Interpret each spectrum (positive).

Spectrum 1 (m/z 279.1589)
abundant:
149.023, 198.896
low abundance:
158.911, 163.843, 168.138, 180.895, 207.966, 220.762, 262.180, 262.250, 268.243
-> Likely formula C16H22O4 ([M+H]+, ion C16H23O4+). Class: Benzene and substituted derivatives. Confidence 0.75. It comes off at 2.2 min.
Ranked candidates for C16H22O4 [M+H]+: 0.18 Diisobutyl phthalate, CC(C)COC(=O)c1ccccc1C(=O)OCC(C)C; 0.05 Dibutyl phthalate, CCCCOC(=O)c1ccccc1C(=O)OCCCC; 0.05 Octyl hydrogen phthalate, CCCCCCCCOC(=O)c1ccccc1C(=O)O; 0.72 other

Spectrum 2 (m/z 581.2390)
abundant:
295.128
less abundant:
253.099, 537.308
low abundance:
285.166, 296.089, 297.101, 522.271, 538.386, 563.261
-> Best ion formula, uncertain: C33H33N4O6+. Class: Tetrapyrroles and derivatives. This scan alone may not settle the call. Confidence 0.73. It comes off at 2.4 min.

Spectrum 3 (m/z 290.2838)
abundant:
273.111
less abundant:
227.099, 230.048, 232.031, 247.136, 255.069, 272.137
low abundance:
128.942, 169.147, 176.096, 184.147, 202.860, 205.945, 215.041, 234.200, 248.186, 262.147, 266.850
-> Composition C20H36N+; not identified further. This scan alone may not settle the call. Much of the strong signal is not assigned to this ion. It comes off at 0.9 min.

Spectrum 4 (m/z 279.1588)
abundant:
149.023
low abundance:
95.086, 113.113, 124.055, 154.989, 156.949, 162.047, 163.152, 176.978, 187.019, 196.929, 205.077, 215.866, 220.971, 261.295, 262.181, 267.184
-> Likely formula C16H22O4 ([M+H]+, ion C16H23O4+). Class: Benzene and substituted derivatives. Confidence 0.95. It comes off at 1.5 min.
Ranked candidates for C16H22O4 [M+H]+: 0.30 Dibutyl phthalate, CCCCOC(=O)c1ccccc1C(=O)OCCCC; 0.11 Diisobutyl phthalate, CC(C)COC(=O)c1ccccc1C(=O)OCC(C)C; 0.08 MEHP, CCCCC(CC)COC(=O)c1ccccc1C(=O)O; 0.05 Octyl hydrogen phthalate, CCCCCCCCOC(=O)c1ccccc1C(=O)O; 0.46 other

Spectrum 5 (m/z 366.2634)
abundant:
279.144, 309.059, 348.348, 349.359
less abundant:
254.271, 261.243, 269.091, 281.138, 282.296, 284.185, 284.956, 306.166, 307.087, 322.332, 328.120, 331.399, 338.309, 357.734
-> Best ion formula, uncertain: C21H36NO4+. This scan alone may not settle the call. Much of the strong signal is not assigned to this ion. It comes off at 1.9 min.

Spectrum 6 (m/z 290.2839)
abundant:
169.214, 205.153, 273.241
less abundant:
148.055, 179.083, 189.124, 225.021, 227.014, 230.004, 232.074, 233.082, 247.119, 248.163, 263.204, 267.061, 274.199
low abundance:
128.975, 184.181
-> Best ion formula, uncertain: C20H36N+. This scan alone may not settle the call. Much of the strong signal is not assigned to this ion. It comes off at 1.5 min.

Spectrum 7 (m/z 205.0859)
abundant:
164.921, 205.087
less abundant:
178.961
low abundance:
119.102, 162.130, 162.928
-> Likely inorganic or metal-containing ion. This scan alone may not settle the call. Confidence 0.78. It comes off at 2.0 min.

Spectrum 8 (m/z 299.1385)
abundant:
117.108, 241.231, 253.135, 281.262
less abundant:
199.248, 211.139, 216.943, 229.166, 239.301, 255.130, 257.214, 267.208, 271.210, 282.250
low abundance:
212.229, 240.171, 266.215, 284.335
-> Best ion formula, uncertain: C17H19N2O3+. This scan alone may not settle the call. Much of the strong signal is not assigned to this ion. It comes off at 2.3 min.

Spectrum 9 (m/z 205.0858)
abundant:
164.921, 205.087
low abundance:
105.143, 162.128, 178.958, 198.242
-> Likely inorganic or metal-containing ion. This scan alone may not settle the call. Confidence 0.78. It comes off at 1.1 min.

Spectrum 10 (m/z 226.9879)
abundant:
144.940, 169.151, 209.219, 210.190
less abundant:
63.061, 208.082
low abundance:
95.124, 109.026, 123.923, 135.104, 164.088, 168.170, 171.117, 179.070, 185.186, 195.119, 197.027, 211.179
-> Likely inorganic or metal-containing ion. This scan alone may not settle the call. Confidence 0.78. It comes off at 2.8 min.

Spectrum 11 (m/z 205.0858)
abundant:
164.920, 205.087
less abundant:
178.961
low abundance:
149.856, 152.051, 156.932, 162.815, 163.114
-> Likely inorganic or metal-containing ion. This scan alone may not settle the call. Confidence 0.78. It comes off at 1.6 min.

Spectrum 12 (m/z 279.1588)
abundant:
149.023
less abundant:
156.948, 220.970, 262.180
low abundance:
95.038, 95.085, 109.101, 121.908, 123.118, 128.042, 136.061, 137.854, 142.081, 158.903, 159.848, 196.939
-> Likely formula C16H22O4 ([M+H]+, ion C16H23O4+). Class: Benzene and substituted derivatives. This scan alone may not settle the call. Confidence 0.86. It comes off at 0.2 min.
Ranked candidates for C16H22O4 [M+H]+: 0.30 Dibutyl phthalate, CCCCOC(=O)c1ccccc1C(=O)OCCCC; 0.07 Diisobutyl phthalate, CC(C)COC(=O)c1ccccc1C(=O)OCC(C)C; 0.04 MEHP, CCCCC(CC)COC(=O)c1ccccc1C(=O)O; 0.04 Octyl hydrogen phthalate, CCCCCCCCOC(=O)c1ccccc1C(=O)O; 0.55 other

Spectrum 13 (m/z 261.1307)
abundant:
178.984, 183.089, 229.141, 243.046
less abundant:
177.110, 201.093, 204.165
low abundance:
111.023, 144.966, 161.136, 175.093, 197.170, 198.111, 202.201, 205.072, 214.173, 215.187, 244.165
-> Best ion formula, uncertain: C10H22NaO6+. Another ion of the same compound would help confirm this. Much of the strong signal is not assigned to this ion. It comes off at 2.7 min.

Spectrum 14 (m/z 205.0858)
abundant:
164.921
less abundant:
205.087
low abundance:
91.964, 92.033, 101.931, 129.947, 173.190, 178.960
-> Likely inorganic or metal-containing ion. This scan alone may not settle the call. Confidence 0.78. It comes off at 0.3 min.

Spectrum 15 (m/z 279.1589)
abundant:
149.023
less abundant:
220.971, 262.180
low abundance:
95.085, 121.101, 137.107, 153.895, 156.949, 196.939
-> Likely formula C16H22O4 ([M+H]+, ion C16H23O4+). Class: Benzene and substituted derivatives. Confidence 0.95. It comes off at 1.1 min.
Ranked candidates for C16H22O4 [M+H]+: 0.30 Dibutyl phthalate, CCCCOC(=O)c1ccccc1C(=O)OCCCC; 0.11 Diisobutyl phthalate, CC(C)COC(=O)c1ccccc1C(=O)OCC(C)C; 0.08 MEHP, CCCCC(CC)COC(=O)c1ccccc1C(=O)O; 0.05 Octyl hydrogen phthalate, CCCCCCCCOC(=O)c1ccccc1C(=O)O; 0.46 other

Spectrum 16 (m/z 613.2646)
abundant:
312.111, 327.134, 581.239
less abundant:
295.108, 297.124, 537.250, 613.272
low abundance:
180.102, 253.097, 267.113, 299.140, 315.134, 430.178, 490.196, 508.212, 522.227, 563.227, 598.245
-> Losses from the precursor: CH4O to 581.239. Likely formula C34H36N4O7 ([M+H]+, ion C34H37N4O7+). Class: Tetrapyrroles and derivatives. Confidence 0.82. It comes off at 2.4 min.

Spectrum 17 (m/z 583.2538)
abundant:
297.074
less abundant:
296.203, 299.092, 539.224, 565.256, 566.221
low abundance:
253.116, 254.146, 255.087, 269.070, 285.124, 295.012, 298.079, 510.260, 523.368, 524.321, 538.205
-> Best ion formula, uncertain: C33H35N4O6+. This scan alone may not settle the call. Confidence 0.82. It comes off at 2.4 min.

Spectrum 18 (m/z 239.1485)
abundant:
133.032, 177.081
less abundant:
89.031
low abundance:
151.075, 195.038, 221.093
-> Composition C10H23O6+; not identified further. This scan alone may not settle the call. Much of the strong signal is not assigned to this ion. It comes off at 2.5 min.

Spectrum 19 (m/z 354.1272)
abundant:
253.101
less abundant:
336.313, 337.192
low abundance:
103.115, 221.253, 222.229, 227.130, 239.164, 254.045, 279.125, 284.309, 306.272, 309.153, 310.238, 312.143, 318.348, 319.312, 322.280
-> Best ion formula, uncertain: C16H21FN3O3S+. This scan alone may not settle the call. Confidence 0.83. It comes off at 2.8 min.

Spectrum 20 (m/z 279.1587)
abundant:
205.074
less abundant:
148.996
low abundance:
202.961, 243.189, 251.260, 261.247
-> Best ion formula, uncertain: C16H23O4+. This scan alone may not settle the call. Much of the strong signal is not assigned to this ion. It comes off at 3.0 min.

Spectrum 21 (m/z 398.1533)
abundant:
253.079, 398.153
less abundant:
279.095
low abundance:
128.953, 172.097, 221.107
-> [M+H]+ of C21H23N3O3S, probably O=C(O)COCCN1CCN(C2=Nc3ccccc3Sc3ccccc32)CC1. Class: Benzothiazepines. Confidence 0.74. It comes off at 2.9 min.
Ranked candidates for C21H23N3O3S [M+H]+: 0.74 O=C(O)COCCN1CCN(C2=Nc3ccccc3Sc3ccccc32)CC1; 0.26 other

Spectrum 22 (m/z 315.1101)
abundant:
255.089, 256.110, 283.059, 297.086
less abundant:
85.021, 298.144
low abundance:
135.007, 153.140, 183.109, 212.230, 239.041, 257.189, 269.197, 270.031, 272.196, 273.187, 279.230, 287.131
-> Losses from the precursor: C2H4O2 to 255.089. Best ion formula, uncertain: C14H20ClN2O4+. It comes off at 3.0 min.

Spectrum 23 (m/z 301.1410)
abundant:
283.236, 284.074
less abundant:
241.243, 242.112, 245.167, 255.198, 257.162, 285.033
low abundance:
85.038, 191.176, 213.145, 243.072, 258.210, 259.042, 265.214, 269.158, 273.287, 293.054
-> Composition C16H22NaO4+; not identified further. Another ion of the same compound would help confirm this. Much of the strong signal is not assigned to this ion. It comes off at 2.9 min.

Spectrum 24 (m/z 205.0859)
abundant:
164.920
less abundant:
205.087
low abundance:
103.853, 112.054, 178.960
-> Best ion formula, uncertain: C12H13O3+. This scan alone may not settle the call. It comes off at 0.7 min.

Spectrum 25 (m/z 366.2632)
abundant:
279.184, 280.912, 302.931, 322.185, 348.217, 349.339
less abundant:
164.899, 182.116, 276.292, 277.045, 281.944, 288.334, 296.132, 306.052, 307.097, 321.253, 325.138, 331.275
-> Best ion formula, uncertain: C21H36NO4+. This scan alone may not settle the call. Much of the strong signal is not assigned to this ion. It comes off at 1.5 min.

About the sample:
Mass spectrometer: LTQ Velos ETD
Study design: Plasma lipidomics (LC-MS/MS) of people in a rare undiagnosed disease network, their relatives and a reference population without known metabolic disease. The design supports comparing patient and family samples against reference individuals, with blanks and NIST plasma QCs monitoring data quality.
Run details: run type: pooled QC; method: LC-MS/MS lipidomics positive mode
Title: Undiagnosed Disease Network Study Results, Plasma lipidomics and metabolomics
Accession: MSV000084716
